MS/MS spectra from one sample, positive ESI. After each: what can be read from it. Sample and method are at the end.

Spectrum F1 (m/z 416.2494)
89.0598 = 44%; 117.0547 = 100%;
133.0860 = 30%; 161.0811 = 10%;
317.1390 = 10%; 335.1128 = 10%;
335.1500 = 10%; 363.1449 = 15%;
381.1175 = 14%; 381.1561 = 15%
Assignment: [M+NH4]+ of C17H34O10; a weak lead is COC(=O)COCCOCCOCCOCCOCCOCCOCCO or something close to it. Likely class: Carboxylic acids and derivatives. Confidence 0.52. tR 4.4 min.
Fragment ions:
  161.0811 C7H13O4+
  133.0860 C6H13O3+
  117.0547 C5H9O3+
  89.0598 C4H9O2+
Candidates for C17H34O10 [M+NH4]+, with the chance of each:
  38% COC(=O)COCCOCCOCCOCCOCCOCCOCCO
  62% not listed

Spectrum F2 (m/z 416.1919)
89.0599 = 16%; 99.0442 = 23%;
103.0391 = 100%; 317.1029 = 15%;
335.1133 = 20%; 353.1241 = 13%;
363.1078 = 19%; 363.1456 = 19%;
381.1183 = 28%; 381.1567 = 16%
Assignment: Ion formula probably C19H30NO9+. Confidence 0.62. tR 3.9 min.
Fragment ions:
  353.1241 C17H21O8+ (C2H9NO lost)
  335.1133 C17H19O7+ (C2H11NO2 lost)
  317.1029 C17H17O6+ (C2H13NO3 lost)
  103.0391 C4H7O3+
  99.0442 C5H7O2+
  89.0599 C4H9O2+

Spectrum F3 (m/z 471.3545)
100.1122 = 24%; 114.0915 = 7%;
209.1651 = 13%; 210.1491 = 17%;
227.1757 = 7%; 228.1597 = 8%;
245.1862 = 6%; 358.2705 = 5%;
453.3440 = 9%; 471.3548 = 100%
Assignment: [M+H]+ of C24H46N4O5; a weak lead is NCCCCCCNC(=O)CCCCC(=O)NCCCCCCNC(=O)CCCCC(=O)O or something close to it. Confidence 0.52. tR 3.9 min.
Fragment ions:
  471.3548 C24H47N4O5+ (precursor)
  453.3440 C24H45N4O4+ (H2O lost)
  358.2705 C18H36N3O4+
  245.1862 C12H25N2O3+
  228.1597 C12H22NO3+
  227.1757 C12H23N2O2+
  210.1491 C12H20NO2+
  209.1651 C12H21N2O+
  114.0915 C6H12NO+
  100.1122 C6H14N+
Candidates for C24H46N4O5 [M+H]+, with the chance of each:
  39% NCCCCCCNC(=O)CCCCC(=O)NCCCCCCNC(=O)CCCCC(=O)O
  61% not listed

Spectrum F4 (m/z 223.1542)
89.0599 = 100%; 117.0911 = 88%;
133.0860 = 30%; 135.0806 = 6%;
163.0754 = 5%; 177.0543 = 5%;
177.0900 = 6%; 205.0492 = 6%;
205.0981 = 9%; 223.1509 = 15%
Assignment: [M+H]+ of C10H22O5; best candidate, uncertain: 3,6,9,12-Tetraoxatetradecan-1-ol, CCOCCOCCOCCOCCO. Likely class: Organooxygen compounds. Confidence 0.58. tR 3.6 min.
Fragment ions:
  135.0806 C9H11O+ (CH12O4 lost)
  133.0860 C6H13O3+ (C4H10O2 lost)
  117.0911 C6H13O2+
  89.0599 C4H9O2+
Candidates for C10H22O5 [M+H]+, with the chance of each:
  58% 3,6,9,12-Tetraoxatetradecan-1-ol, CCOCCOCCOCCOCCO
  42% not listed

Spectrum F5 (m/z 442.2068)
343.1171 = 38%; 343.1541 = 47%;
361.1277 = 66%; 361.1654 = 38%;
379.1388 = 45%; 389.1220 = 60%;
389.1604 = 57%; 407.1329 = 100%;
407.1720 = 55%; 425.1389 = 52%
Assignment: Ion C21H32NO9+, likely [M+NH4]+ of C21H28O9; structure open. Confidence 0.92. tR 4.6 min.
Fragment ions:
  389.1604 C21H25O7+ (2 H2O + NH3 lost)
  379.1388 C19H23O8+ (C2H9NO lost)
  361.1654 C20H25O6+ (CH7NO3 lost)
  361.1277 C19H21O7+ (C2H11NO2 lost)
  343.1541 C20H23O5+ (CH9NO4 lost)
  343.1171 C19H19O6+ (C2H13NO3 lost)

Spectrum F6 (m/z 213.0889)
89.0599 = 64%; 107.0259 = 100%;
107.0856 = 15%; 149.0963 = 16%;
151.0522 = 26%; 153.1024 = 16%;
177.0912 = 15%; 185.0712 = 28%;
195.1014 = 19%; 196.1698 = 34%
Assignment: [M+H]+ of C8H17ClO4; best candidate, uncertain: 2-[2-[2-(2-chloroethoxy)ethoxy]ethoxy]ethanol, OCCOCCOCCOCCCl. Likely class: Organooxygen compounds. Confidence 0.53. tR 3.7 min.
Fragment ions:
  151.0522 C6H12ClO2+ (C2H6O2 lost)
  107.0856 C8H11+
  107.0259 C4H8ClO+
  89.0599 C4H9O2+
Candidates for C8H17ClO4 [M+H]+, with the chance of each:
  53% 2-[2-[2-(2-chloroethoxy)ethoxy]ethoxy]ethanol, OCCOCCOCCOCCCl
  47% not listed

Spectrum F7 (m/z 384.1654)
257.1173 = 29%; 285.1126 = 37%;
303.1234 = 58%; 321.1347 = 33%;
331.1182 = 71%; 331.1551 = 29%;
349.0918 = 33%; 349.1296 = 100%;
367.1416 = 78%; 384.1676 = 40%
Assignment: Ion C18H26NO8+, likely [M+NH4]+ of C18H22O8; structure open. Confidence 0.98. tR 3.6 min.
Fragment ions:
  384.1676 C18H26NO8+ (precursor)
  331.1182 C18H19O6+ (2 H2O + NH3 lost)
  303.1234 C17H19O5+ (CH7NO3 lost)
  285.1126 C17H17O4+ (CH9NO4 lost)
  257.1173 C16H17O3+

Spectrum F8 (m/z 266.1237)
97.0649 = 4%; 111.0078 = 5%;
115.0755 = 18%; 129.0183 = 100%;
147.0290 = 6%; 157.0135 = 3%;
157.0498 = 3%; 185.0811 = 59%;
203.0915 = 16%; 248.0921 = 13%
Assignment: [M+NH4]+ of C10H16O7; best candidate, uncertain: 2-(2-butoxy-2-oxoethyl)-2-hydroxybutanedioic acid, CCCCOC(=O)CC(O)(CC(=O)O)C(=O)O. Likely class: Carboxylic acids and derivatives. Confidence 0.59. tR 4.5 min.
Fragment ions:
  203.0915 C9H15O5+ (CH5NO2 lost)
  185.0811 C9H13O4+ (CH7NO3 lost)
  147.0290 C5H7O5+
  129.0183 C5H5O4+
  115.0755 C6H11O2+
  111.0078 C5H3O3+
Candidates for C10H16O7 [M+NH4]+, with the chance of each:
  59% 2-(2-butoxy-2-oxoethyl)-2-hydroxybutanedioic acid, CCCCOC(=O)CC(O)(CC(=O)O)C(=O)O
  41% not listed

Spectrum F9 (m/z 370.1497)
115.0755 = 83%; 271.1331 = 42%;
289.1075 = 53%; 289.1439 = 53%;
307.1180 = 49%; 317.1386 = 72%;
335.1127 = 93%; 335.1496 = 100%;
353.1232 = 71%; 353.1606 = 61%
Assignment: Ion C17H24NO8+, likely [M+NH4]+ of C17H20O8; structure open. Confidence 0.87. tR 4.4 min.
Fragment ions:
  353.1232 C17H21O8+ (NH3 lost)
  335.1127 C17H19O7+ (H2O + NH3 lost)
  307.1180 C16H19O6+ (CH5NO2 lost)
  289.1075 C16H17O5+ (CH7NO3 lost)
  115.0755 C6H11O2+

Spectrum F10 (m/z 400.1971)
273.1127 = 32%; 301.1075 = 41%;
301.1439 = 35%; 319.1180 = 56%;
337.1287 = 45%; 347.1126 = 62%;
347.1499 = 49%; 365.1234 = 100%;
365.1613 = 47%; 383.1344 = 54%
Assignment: Ion C19H30NO8+, likely [M+NH4]+ of C19H26O8; structure open. Confidence 0.95. tR 4.1 min.
Fragment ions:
  347.1499 C19H23O6+ (2 H2O + NH3 lost)
  337.1287 C17H21O7+ (C2H9NO lost)
  319.1180 C17H19O6+ (C2H11NO2 lost)
  301.1439 C18H21O4+ (CH9NO4 lost)
  301.1075 C17H17O5+ (C2H13NO3 lost)
  273.1127 C16H17O4+

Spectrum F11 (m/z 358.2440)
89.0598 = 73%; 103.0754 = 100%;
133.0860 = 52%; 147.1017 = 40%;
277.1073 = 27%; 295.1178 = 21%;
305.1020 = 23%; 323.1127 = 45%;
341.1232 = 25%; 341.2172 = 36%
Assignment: [M+NH4]+ of C15H32O8; a weak lead is COCCOCCOCCOCCOCCOCCOCCO or something close to it. Likely class: Organooxygen compounds. Confidence 0.51. tR 4.0 min.
Fragment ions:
  341.2172 C15H33O8+ (NH3 lost)
  147.1017 C7H15O3+
  133.0860 C6H13O3+
  103.0754 C5H11O2+
  89.0598 C4H9O2+
Candidates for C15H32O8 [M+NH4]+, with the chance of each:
  40% COCCOCCOCCOCCOCCOCCOCCO
  60% not listed

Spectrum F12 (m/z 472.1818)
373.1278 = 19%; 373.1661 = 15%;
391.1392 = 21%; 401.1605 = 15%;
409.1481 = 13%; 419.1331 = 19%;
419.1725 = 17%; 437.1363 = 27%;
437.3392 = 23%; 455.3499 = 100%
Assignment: Ion C21H30NO11+, likely [M+NH4]+ of C21H26O11; structure open. Some main peaks are unassigned, so the spectrum may be mixed. tR 4.6 min.

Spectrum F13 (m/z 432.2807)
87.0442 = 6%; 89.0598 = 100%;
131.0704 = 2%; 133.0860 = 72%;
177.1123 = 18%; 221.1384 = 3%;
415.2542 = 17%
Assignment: Likely Nonaethylene glycol, OCCOCCOCCOCCOCCOCCOCCOCCOCCO (C18H38O10, [M+NH4]+). Likely class: Organooxygen compounds. Confidence 0.88. tR 3.8 min.
Fragment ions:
  415.2542 C18H39O10+ (NH3 lost)
  177.1123 C8H17O4+
  133.0860 C6H13O3+
  89.0598 C4H9O2+
  87.0442 C4H7O2+
Candidates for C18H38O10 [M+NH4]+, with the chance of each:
  88% Nonaethylene glycol, OCCOCCOCCOCCOCCOCCOCCOCCOCCO
  12% not listed

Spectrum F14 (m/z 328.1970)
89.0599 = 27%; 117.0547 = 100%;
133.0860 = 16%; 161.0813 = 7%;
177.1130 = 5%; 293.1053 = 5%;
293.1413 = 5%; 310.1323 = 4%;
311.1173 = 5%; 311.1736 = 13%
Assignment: [M+NH4]+ of C13H26O8; a weak lead is COC(=O)COCCOCCOCCOCCOCCO or something close to it. Confidence 0.52. tR 3.8 min.
Fragment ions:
  177.1130 C8H17O4+
  161.0813 C7H13O4+
  133.0860 C6H13O3+
  117.0547 C5H9O3+
  89.0599 C4H9O2+
Candidates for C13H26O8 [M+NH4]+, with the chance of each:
  24% COC(=O)COCCOCCOCCOCCOCCO
  76% not listed

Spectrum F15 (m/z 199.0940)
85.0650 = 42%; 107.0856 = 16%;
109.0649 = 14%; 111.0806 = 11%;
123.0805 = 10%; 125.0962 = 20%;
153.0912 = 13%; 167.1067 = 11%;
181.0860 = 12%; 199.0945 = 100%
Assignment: Low-mass fragments fit 85.0650 C5H9O+. Ranked ion formulas (unconfirmed): C8H16NaO4+ 0.08. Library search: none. tR 4.4 min.

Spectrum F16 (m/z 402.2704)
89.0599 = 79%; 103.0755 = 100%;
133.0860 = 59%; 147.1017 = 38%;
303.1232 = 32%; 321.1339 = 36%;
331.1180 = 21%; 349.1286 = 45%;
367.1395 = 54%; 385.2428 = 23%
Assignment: [M+NH4]+ of C17H36O9; a weak lead is COCCOCCOCCOCCOCCOCCOCCOCCO or something close to it. Some main peaks are unassigned, so the spectrum may be mixed. tR 4.3 min.

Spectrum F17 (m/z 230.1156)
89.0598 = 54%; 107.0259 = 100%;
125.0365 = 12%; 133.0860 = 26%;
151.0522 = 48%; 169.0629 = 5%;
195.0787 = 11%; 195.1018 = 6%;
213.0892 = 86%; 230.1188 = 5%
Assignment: Likely 2-[2-[2-(2-chloroethoxy)ethoxy]ethoxy]ethanol, OCCOCCOCCOCCCl (C8H17ClO4, [M+NH4]+). Confidence 0.72. tR 3.7 min.
Fragment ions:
  213.0892 C8H18ClO4+ (NH3 lost)
  195.0787 C8H16ClO3+ (H2O + NH3 lost)
  169.0629 C6H14ClO3+ (C2H7NO lost)
  151.0522 C6H12ClO2+ (C2H9NO2 lost)
  133.0860 C6H13O3+ (C2H8ClNO lost)
  125.0365 C4H10ClO2+
  107.0259 C4H8ClO+
  89.0598 C4H9O2+
Candidates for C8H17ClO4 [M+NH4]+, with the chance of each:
  72% 2-[2-[2-(2-chloroethoxy)ethoxy]ethoxy]ethanol, OCCOCCOCCOCCCl
  28% not listed

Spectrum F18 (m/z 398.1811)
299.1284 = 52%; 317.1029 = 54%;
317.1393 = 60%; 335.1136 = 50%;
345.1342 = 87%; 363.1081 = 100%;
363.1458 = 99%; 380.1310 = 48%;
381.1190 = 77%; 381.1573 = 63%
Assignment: Ion C19H28NO8+, likely [M+NH4]+ of C19H24O8; structure open. Confidence 0.98. tR 3.7 min.
Fragment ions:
  345.1342 C19H21O6+ (2 H2O + NH3 lost)
  335.1136 C17H19O7+ (C2H9NO lost)
  317.1393 C18H21O5+ (CH7NO3 lost)
  317.1029 C17H17O6+ (C2H11NO2 lost)
  299.1284 C18H19O4+ (CH9NO4 lost)

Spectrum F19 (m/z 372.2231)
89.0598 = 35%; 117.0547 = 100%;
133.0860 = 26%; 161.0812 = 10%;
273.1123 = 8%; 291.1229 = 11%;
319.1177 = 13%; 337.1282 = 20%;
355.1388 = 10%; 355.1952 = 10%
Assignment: [M+NH4]+ of C15H30O9; a weak lead is COC(=O)COCCOCCOCCOCCOCCOCCO or something close to it. Likely class: Carboxylic acids and derivatives. Confidence 0.51. tR 4.1 min.
Fragment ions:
  161.0812 C7H13O4+
  133.0860 C6H13O3+
  117.0547 C5H9O3+
  89.0598 C4H9O2+
Candidates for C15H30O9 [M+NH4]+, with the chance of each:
  17% COC(=O)COCCOCCOCCOCCOCCOCCO
  4% O=C(O)CCOCCOCCOCCOCCOCCOCCO
  79% not listed

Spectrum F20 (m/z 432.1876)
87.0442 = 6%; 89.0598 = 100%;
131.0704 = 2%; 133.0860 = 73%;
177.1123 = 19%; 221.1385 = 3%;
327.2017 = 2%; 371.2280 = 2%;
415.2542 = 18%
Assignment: Ion formula probably C19H30NO10+. Confidence 0.81. tR 3.8 min.
Fragment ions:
  177.1123 C8H17O4+
  133.0860 C6H13O3+
  89.0598 C4H9O2+
  87.0442 C4H7O2+

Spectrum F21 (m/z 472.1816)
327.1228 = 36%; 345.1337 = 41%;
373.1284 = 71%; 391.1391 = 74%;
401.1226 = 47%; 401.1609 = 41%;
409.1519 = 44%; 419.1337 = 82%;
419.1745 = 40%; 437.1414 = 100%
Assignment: Ion C21H30NO11+, likely [M+NH4]+ of C21H26O11; structure open. Confidence 0.96. tR 4.2 min.
Fragment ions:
  419.1337 C21H23O9+ (2 H2O + NH3 lost)
  401.1226 C21H21O8+ (H9NO3 lost)
  391.1391 C20H23O8+ (CH7NO3 lost)
  373.1284 C20H21O7+ (CH9NO4 lost)
  345.1337 C19H21O6+
  327.1228 C19H19O5+

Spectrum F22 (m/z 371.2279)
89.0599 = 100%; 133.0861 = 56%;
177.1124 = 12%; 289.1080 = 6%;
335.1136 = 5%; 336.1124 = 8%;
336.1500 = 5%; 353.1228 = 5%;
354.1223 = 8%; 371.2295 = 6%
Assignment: [M+H]+ of C16H34O9; best candidate, uncertain: Octaethylene glycol, OCCOCCOCCOCCOCCOCCOCCOCCO. Confidence 0.65. tR 3.7 min.
Fragment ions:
  371.2295 C16H35O9+ (precursor)
  177.1124 C8H17O4+
  133.0861 C6H13O3+
  89.0599 C4H9O2+
Candidates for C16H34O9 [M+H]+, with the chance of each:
  65% Octaethylene glycol, OCCOCCOCCOCCOCCOCCOCCOCCO
  35% not listed

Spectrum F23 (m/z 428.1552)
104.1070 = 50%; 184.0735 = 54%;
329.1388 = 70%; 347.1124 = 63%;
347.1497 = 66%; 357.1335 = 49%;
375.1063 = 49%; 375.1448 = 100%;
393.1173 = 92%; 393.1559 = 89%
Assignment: Losses from the precursor: H2O + NH3 to 393.1173. Low-mass fragments fit 104.1070 C5H14NO+. Often a marker: 104.1070 (choline); isomers are possible. No confident formula. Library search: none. tR 4.1 min.

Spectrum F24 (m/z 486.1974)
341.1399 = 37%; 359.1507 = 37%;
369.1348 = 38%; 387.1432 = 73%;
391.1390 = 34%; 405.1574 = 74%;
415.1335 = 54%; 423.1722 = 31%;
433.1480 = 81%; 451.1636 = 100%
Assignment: Ion formula C22H32NO11+; adduct and structure open. tR 4.4 min.

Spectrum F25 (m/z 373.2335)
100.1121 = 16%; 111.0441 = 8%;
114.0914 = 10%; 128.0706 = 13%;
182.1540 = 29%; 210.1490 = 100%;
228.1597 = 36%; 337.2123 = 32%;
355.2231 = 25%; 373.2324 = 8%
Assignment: Likely O=C(O)CCCCC(=O)NCCCCCCNC(=O)CCCCC(=O)O (C18H32N2O6, [M+H]+). Confidence 0.74. tR 4.5 min.
Fragment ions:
  373.2324 C18H33N2O6+ (precursor)
  355.2231 C18H31N2O5+ (H2O lost)
  337.2123 C18H29N2O4+ (2 H2O lost)
  228.1597 C12H22NO3+
  210.1490 C12H20NO2+
  182.1540 C11H20NO+
  128.0706 C6H10NO2+
  114.0914 C6H12NO+
  111.0441 C6H7O2+
  100.1121 C6H14N+
Candidates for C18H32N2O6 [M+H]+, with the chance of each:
  74% O=C(O)CCCCC(=O)NCCCCCCNC(=O)CCCCC(=O)O
  26% not listed

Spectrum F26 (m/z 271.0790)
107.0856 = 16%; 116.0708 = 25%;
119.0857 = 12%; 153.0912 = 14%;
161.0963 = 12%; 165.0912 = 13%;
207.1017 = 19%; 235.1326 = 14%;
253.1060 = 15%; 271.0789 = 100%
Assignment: Ion formula C10H16NaO7+; adduct and structure open. Another ion of the same compound would help confirm this. tR 4.5 min.

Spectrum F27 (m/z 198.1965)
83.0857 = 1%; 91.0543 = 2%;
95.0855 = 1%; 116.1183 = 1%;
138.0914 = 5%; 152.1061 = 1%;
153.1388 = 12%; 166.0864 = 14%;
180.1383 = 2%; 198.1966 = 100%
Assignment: Ion formula probably C11H24N3+. Another ion of the same compound would help confirm this. tR 4.5 min.

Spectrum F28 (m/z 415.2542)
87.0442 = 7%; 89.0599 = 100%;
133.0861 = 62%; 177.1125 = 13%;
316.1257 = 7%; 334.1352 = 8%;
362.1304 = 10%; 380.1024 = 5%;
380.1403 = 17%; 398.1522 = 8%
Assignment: Likely Nonaethylene glycol, OCCOCCOCCOCCOCCOCCOCCOCCOCCO (C18H38O10, [M+H]+). A better scan would help confirm this. Confidence 0.77. tR 3.9 min.
Fragment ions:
  177.1125 C8H17O4+
  133.0861 C6H13O3+
  89.0599 C4H9O2+
  87.0442 C4H7O2+
Candidates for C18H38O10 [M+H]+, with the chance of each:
  77% Nonaethylene glycol, OCCOCCOCCOCCOCCOCCOCCOCCOCCO
  23% not listed

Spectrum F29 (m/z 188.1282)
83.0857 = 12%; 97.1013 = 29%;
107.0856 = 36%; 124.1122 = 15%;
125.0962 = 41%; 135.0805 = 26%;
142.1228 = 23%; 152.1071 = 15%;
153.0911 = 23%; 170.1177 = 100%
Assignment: [M+H]+ of C9H17NO3; best candidate, uncertain: 9-amino-9-oxononanoic acid, NC(=O)CCCCCCCC(=O)O. Likely class: Fatty Acyls. Confidence 0.53. tR 4.1 min.
Fragment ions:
  170.1177 C9H16NO2+ (H2O lost)
  153.0911 C9H13O2+ (H2O + NH3 lost)
  152.1071 C9H14NO+ (2 H2O lost)
  142.1228 C8H16NO+ (CH2O2 lost)
  135.0805 C9H11O+ (2 H2O + NH3 lost)
  125.0962 C8H13O+ (CH5NO2 lost)
  124.1122 C8H14N+ (CH2O2 + H2O lost)
  107.0856 C8H11+ (CH7NO3 lost)
  97.1013 C7H13+ (C2H5NO3 lost)
  83.0857 C6H11+
Candidates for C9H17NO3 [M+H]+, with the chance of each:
  53% 9-amino-9-oxononanoic acid, NC(=O)CCCCCCCC(=O)O
  7% 8-amino-7-oxononanoic acid, CC(N)C(=O)CCCCCC(=O)O
  5% 8-amino-2-methyl-8-oxooctanoic acid, CC(CCCCCC(N)=O)C(=O)O
  35% not listed

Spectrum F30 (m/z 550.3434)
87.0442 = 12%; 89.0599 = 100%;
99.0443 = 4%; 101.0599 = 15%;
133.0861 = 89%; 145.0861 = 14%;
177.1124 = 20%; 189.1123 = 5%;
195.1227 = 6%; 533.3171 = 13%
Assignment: [M+NH4]+ of C23H48O13; a weak lead is OCCOCCOCCOCC(COCCOCCO)(COCCOCCO)COCCOCCO or something close to it. Confidence 0.51. tR 4.1 min.
Fragment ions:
  533.3171 C23H49O13+ (NH3 lost)
  195.1227 C8H19O5+
  189.1123 C9H17O4+
  177.1124 C8H17O4+
  145.0861 C7H13O3+
  133.0861 C6H13O3+
  101.0599 C5H9O2+
  99.0443 C5H7O2+
  89.0599 C4H9O2+
  87.0442 C4H7O2+

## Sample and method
Source given for the study: environmental samples
Mass spectrometer: Q Exactive
Study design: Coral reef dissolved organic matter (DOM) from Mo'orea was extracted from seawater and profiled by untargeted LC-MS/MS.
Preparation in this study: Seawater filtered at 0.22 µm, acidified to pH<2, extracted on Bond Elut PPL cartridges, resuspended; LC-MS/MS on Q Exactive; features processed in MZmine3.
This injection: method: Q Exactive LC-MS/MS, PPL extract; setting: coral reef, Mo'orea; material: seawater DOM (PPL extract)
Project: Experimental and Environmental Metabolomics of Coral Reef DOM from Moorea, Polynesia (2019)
